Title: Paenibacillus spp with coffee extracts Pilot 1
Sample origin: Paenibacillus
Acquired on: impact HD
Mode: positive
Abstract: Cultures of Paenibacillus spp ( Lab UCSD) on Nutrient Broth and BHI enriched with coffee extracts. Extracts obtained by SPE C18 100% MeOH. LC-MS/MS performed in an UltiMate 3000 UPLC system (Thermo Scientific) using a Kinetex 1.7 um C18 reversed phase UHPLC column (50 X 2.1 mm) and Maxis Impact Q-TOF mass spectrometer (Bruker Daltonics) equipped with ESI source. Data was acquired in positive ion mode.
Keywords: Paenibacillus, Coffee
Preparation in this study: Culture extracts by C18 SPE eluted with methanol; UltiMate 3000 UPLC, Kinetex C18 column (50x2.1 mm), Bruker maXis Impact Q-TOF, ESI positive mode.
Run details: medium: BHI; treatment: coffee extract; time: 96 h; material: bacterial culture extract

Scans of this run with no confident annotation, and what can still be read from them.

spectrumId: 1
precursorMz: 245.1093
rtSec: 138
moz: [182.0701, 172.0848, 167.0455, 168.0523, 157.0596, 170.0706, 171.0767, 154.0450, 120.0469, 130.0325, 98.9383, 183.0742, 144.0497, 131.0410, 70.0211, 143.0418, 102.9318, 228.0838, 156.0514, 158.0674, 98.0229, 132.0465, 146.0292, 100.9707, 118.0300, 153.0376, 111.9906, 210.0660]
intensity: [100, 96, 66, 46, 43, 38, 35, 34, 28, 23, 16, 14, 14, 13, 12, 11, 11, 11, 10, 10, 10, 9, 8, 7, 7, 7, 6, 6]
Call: Losses from the precursor: C3H9NO2 to 154.0450.

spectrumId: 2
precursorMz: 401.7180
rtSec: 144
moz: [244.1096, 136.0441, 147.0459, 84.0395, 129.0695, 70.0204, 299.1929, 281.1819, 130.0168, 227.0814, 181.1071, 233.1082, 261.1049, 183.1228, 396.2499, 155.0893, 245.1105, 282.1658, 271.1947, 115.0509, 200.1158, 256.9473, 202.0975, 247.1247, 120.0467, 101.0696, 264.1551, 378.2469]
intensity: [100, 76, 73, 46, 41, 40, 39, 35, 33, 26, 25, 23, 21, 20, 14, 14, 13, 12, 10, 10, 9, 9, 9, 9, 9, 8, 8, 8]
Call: By mass alone: 129.0695 C10H9+.

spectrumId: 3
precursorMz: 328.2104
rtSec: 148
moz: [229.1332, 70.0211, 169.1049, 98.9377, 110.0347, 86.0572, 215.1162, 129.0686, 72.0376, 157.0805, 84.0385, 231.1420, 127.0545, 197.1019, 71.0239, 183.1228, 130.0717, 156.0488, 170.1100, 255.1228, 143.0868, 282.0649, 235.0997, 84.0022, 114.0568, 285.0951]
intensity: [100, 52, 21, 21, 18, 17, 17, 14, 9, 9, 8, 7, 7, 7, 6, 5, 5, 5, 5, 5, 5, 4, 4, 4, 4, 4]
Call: By mass alone: 127.0545 C10H7+, 110.0347 C4H4N3O+.

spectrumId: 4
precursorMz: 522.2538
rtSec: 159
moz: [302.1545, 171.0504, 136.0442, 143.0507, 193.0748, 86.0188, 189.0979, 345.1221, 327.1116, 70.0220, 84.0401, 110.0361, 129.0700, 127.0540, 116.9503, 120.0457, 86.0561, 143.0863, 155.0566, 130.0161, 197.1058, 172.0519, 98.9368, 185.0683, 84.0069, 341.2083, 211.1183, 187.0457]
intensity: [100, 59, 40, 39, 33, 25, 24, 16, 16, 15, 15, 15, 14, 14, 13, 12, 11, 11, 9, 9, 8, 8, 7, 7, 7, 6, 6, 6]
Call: By mass alone: 143.0863 C11H11+, 129.0700 C10H9+, 127.0540 C10H7+.

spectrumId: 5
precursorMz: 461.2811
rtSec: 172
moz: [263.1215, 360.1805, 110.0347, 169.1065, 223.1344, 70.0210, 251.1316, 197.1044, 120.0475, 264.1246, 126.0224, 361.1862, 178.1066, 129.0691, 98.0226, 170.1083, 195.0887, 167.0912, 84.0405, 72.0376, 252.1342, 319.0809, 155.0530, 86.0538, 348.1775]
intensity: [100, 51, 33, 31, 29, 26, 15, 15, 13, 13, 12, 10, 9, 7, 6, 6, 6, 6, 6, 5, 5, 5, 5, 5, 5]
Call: By mass alone: 129.0691 C10H9+, 110.0347 C4H4N3O+.

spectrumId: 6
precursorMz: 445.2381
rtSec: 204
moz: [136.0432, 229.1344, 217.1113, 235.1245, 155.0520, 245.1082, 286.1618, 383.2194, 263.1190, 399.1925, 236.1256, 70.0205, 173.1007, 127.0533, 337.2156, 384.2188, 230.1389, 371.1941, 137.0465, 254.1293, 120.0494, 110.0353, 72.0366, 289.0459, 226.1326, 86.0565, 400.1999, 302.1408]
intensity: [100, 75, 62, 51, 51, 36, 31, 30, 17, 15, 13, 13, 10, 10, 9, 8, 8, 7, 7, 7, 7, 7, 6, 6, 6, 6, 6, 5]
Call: Likely magnesium adduct ion: MgC17H38N2O8Na+. Confidence 0.53.

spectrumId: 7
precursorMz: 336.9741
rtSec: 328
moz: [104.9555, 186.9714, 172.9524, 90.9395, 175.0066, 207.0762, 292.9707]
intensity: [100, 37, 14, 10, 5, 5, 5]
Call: Reads as inorganic or metal-containing ion. Confidence 0.80.

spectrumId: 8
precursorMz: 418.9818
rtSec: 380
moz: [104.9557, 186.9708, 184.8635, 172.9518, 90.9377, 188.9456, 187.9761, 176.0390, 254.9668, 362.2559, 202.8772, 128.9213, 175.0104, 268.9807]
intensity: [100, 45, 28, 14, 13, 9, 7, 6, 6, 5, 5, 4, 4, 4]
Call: Reads as inorganic or metal-containing ion. Confidence 0.80.

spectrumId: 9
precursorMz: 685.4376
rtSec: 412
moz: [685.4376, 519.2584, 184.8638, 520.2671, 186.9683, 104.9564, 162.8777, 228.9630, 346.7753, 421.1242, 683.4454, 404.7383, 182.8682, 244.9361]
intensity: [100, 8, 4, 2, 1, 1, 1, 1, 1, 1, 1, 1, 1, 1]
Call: Ion formula probably C42H63NaO4P+. Another ion of the same compound would help confirm this.

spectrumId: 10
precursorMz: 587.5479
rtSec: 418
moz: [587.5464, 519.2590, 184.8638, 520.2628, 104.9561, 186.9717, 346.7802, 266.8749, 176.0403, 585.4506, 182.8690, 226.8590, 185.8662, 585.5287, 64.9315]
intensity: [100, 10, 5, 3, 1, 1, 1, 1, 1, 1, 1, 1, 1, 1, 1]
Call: Reads as inorganic or metal-containing ion. A better scan would help confirm this. Confidence 0.78.

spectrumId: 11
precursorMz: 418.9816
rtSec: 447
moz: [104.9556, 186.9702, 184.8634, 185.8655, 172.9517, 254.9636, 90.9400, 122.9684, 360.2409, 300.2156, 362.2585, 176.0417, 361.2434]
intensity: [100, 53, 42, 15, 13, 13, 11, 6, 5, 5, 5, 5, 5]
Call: Reads as inorganic or metal-containing ion. Confidence 0.80.

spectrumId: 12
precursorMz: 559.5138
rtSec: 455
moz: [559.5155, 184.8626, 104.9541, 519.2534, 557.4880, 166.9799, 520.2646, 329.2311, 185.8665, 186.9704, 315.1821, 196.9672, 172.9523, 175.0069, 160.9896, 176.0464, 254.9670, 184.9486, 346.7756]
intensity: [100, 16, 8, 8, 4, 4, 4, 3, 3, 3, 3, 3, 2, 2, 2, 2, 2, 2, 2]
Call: Reads as inorganic or metal-containing ion. Confidence 0.80.

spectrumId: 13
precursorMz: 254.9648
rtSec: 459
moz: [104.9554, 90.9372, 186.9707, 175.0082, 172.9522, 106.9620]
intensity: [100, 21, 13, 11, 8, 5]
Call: Reads as inorganic or metal-containing ion. Confidence 0.80.

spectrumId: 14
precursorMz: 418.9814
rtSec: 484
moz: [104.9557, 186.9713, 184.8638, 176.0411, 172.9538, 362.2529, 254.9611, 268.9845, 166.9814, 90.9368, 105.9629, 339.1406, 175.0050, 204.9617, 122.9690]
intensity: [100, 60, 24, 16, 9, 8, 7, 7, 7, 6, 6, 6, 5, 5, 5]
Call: Reads as inorganic or metal-containing ion. Confidence 0.80.

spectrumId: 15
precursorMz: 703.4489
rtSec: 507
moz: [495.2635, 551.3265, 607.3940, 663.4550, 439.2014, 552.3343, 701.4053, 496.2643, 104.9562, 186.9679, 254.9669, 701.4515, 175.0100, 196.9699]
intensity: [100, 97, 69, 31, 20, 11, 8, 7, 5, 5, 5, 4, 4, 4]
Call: Ion formula probably C42H65NaO5P+. Confidence 0.87.
Peaks:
- 663.4550 C42H64O4P+ loss of HNaO
- 607.3940 C38H56O4P+ loss of C4H9NaO
